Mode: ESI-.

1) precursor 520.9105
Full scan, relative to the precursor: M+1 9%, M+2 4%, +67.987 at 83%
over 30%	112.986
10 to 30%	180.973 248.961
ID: Likely inorganic or metal-containing ion. Observed at 8.2 min. CE 30.

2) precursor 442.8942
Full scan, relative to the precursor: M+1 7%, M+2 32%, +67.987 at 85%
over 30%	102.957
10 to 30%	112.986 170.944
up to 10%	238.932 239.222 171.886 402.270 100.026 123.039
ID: Likely inorganic or metal-containing ion. Observed at 8.2 min. CE 30.

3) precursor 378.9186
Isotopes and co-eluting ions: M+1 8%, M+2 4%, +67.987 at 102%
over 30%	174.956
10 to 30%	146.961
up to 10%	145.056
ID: Likely inorganic or metal-containing ion. Observed at 8.2 min. CE 30.

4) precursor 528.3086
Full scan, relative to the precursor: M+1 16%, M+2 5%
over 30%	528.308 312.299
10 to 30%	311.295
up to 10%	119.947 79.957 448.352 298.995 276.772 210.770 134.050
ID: Tentative composition C28H47O7S-. What was isolated is the M+1 isotope of that ion. Observed at 8.2 min. CE 30.

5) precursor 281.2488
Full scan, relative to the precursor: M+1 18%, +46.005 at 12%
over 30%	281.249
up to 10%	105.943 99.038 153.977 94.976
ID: Composition C18H33O2-; not identified further. May be an in-source fragment. Observed at 8.2 min. CE 30.

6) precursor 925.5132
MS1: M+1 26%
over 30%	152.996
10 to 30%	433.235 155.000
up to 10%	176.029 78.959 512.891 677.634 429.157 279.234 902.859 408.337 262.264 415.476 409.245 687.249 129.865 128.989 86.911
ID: DLCL 36:4, CCCCCC=CC=CCCCCCCCCC(=O)OCC(O)COP(=O)(O)OCC(O)COP(=O)(O)OCC(O)COC(=O)CCCCCCCCC=CC=CCCCCC or a close isomer (C45H82O15P2, [M-H]-). Likely class: Glycerophospholipids. What was isolated is the M+2 isotope of that ion. Observed at 8.2 min. CE 30.

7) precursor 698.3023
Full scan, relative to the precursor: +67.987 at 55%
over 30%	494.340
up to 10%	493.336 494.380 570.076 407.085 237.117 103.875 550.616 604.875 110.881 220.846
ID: Tentative formulas, best first: C37H50NO8P2- 0.13. Observed at 8.2 min. CE 30.

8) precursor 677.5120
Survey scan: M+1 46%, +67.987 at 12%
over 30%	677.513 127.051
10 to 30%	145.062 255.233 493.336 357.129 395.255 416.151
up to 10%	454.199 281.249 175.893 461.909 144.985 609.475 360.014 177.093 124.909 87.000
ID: C39H69N2O7-; most likely C39H70N2O7 as [M-H]-. No structure assigned. Likely class: Carboxylic acids and derivatives. A better scan would help confirm this. Observed at 8.2 min. CE 30.
Peak assignments: 127.051: C5H7N2O2- | 145.062: C5H9N2O3- | 255.233: C16H31O2- | 281.249: C18H33O2- | 395.255: C21H35N2O5- | 609.475: C36H65O7- | 677.513: C39H69N2O7- (precursor)

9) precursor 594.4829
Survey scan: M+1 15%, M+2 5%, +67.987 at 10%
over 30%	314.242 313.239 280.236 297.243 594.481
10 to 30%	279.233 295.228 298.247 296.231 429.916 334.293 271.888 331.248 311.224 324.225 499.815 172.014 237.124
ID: Composition C36H65O6-; not identified further. What was isolated is the M+1 isotope of that ion. Observed at 8.2 min. CE 30.

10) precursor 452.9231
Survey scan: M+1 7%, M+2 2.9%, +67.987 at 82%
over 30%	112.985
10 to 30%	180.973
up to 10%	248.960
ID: Probably not a sample metabolite as such: salt cluster ion, C7H7O14Na6-. Observed at 8.2 min. CE 30.

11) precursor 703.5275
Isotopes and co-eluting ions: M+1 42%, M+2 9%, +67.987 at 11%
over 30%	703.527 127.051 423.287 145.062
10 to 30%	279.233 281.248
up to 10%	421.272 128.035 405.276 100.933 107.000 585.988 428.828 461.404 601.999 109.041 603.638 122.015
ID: Tentative composition C41H71N2O7-. Observed at 8.2 min. CE 30.
Peak assignments: 109.041: C5H5N2O- | 127.051: C5H7N2O2- | 128.035: C5H6NO3- | 145.062: C5H9N2O3- | 279.233: C18H31O2- | 281.248: C18H33O2- | 405.276: C23H37N2O4- | 421.272: C23H37N2O5- | 423.287: C23H39N2O5- | 703.527: C41H71N2O7- (precursor)

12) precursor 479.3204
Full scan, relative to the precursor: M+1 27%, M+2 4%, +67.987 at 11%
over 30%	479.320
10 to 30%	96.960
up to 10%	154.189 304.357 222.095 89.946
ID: Likely CC(C)C(C)CCC(C)C1CCC2C3CC=C4CC(OS(=O)(=O)O)CCC4(C)C3CCC12C or a close isomer (C28H48O4S, [M-H]-). Likely class: Steroids and steroid derivatives. Observed at 8.3 min. CE 30.
Ranked candidates for C28H48O4S [M-H]-: CC(C)C(C)CCC(C)C1CCC2C3CC=C4CC(OS(=O)(=O)O)CCC4(C)C3CCC12C 0.28 | CC1CCC2(C)C(=CCC3C2CCC2(C)C(C(C)CCC(OS(=O)(=O)O)C(C)C)CCC32)C1 0.05 | CC(C)CCCC(C)C1CCC2C1(C)CCC1C3(C)CCC(OS(=O)(=O)O)CC3=CCC12C 0.05 | none of these 0.62
Peak assignments: 96.960: HO4S- | 479.320: C28H47O4S- (precursor)

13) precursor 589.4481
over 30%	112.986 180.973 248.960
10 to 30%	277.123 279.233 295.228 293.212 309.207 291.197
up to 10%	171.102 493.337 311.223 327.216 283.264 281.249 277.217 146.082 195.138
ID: Tentative composition C36H61O6-. Some main peaks are unassigned, so the spectrum may be mixed. The spectrum may be mixed. Observed at 8.3 min. CE 30.

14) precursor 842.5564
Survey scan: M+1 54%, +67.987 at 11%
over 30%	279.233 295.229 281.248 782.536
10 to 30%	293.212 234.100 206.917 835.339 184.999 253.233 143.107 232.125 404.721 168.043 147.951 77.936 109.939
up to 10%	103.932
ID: A weak lead: PC 36:4;O, C44H80NO9P, [M+HCOO]-. Observed at 8.3 min. CE 30.
Peak assignments: 143.107: C8H15O2- | 168.043: C4H11NO4P- | 232.125: C18H16-• | 279.233: C18H31O2- | 281.248: C18H33O2- | 293.212: C18H29O3- | 295.229: C18H31O3- | 782.536: C43H77NO9P-

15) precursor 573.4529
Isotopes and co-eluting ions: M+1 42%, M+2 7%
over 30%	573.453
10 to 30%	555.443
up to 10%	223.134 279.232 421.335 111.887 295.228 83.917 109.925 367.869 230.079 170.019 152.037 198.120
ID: Tentative composition C36H61O5-. Observed at 8.3 min. CE 30.
Peak assignments: 223.134: C13H19O3- | 279.232: C18H31O2- | 295.228: C18H31O3- | 555.443: C36H59O4- | 573.453: C36H61O5- (precursor)

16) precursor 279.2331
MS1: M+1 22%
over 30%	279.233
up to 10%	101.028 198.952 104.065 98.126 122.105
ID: Tentative composition C18H31O2-. Observed at 8.3 min. CE 30.

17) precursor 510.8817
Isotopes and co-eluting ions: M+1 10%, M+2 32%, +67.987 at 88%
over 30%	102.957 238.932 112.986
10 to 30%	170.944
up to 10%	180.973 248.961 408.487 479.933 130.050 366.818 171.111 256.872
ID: Likely inorganic or metal-containing ion. Observed at 8.3 min. CE 30.

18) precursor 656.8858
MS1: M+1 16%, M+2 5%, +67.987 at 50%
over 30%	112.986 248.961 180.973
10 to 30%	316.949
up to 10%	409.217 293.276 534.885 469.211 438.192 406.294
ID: Likely inorganic or metal-containing ion. Observed at 8.3 min. CE 30.

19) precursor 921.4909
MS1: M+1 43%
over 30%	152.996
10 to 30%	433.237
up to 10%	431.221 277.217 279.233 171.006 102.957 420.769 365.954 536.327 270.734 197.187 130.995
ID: [M-H]- of C45H80O15P2; a weak lead is CCC=CC=CC=CCCCCCCCCCC(=O)OCC(O)COP(=O)(O)OCC(O)COP(=O)(O)OCC(O)COC(=O)CCCCCCCCC=CC=CCCCCC or something close to it. Likely class: Glycerophospholipids. Observed at 8.3 min. CE 30.
Ranked candidates for C45H80O15P2 [M-H]-: CCC=CC=CC=CCCCCCCCCCC(=O)OCC(O)COP(=O)(O)OCC(O)COP(=O)(O)OCC(O)COC(=O)CCCCCCCCC=CC=CCCCCC 0.42 | none of these 0.58
Peak assignments: 152.996: C3H6O5P- | 171.006: C3H8O6P- | 277.217: C18H29O2- | 279.233: C18H31O2- | 431.221: C21H36O7P-

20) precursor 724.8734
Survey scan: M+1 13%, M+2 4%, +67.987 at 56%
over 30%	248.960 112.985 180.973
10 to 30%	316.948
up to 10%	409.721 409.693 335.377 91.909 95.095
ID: Probably not a sample metabolite as such: salt cluster ion, C11H7O18F6Na8-. Observed at 8.3 min. CE 30.

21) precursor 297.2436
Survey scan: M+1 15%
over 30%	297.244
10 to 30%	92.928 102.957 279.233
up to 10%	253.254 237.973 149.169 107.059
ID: Tentative composition C18H33O3-. Observed at 8.3 min. CE 30.

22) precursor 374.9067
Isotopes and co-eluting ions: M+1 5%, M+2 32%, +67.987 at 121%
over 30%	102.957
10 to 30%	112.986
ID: Likely inorganic or metal-containing ion. Observed at 8.3 min. CE 30.

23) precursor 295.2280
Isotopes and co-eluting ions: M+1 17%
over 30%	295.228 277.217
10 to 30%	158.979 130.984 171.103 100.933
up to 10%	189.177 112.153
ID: Composition C18H31O3-; not identified further. Observed at 8.3 min. CE 30.

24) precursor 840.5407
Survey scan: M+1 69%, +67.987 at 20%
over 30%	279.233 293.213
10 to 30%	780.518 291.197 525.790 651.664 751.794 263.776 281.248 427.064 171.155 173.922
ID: Likely the lipid PC 36:5;O (C44H78NO9P, [M+HCOO]-). Observed at 8.3 min. CE 30.
Peak assignments: 279.233: C18H31O2- | 281.248: C18H33O2- | 291.197: C18H27O3- | 293.213: C18H29O3- | 780.518: C43H75NO9P-

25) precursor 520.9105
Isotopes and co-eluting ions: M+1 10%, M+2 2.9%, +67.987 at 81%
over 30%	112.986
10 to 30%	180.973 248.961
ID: Likely inorganic or metal-containing ion. Observed at 8.3 min. CE 30.

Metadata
Source: Helicoverpa armigera
Acquired on: Thermo Fusion Tribrid Orbitrap
Treatment: artificial diet with rCanPI-7 protease inhibitor
Time: mid response (12-24 h)
Method: negative mode
Material: whole larvae
Medium: artificial diet
Sample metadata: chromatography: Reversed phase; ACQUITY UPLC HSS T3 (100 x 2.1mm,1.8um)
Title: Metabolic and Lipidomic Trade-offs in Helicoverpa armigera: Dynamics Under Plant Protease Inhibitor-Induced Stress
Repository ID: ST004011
